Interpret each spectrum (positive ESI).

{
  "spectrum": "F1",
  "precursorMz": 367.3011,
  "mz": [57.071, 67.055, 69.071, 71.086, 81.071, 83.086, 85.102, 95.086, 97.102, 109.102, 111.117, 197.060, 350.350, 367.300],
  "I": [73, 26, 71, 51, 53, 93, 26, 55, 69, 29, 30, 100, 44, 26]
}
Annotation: Fragments with one fitting formula: 111.117 C8H15+, 109.102 C8H13+, 97.102 C7H13+, 95.086 C7H11+, 85.102 C6H13+, 83.086 C6H11+, 81.071 C6H9+, 71.086 C5H11+, 69.071 C5H9+, 67.055 C5H7+, 57.071 C4H9+. Retention 18.9 min.

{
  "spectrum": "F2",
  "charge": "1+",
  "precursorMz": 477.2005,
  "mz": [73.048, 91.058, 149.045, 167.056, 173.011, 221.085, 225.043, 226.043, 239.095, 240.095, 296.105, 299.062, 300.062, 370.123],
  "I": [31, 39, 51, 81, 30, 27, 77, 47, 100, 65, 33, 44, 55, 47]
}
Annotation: Fragments with one fitting formula: 149.045 C5H9O5+. Retention 19.0 min.

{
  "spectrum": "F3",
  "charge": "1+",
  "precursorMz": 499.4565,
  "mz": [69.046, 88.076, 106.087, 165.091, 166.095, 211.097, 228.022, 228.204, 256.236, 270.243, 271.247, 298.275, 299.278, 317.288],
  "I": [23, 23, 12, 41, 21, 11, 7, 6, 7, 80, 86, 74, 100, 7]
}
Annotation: Ion formula C30H60NO4+; adduct and structure open. The selected precursor is its M+1 isotope peak. Retention 19.0 min.

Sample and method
Mass spectrometer: Q Exactive
Run type: blank
Project: Tiny Earth JGI strains Batch 1
Keywords: Tiny Earth, JGI, Antibiotic Discovery
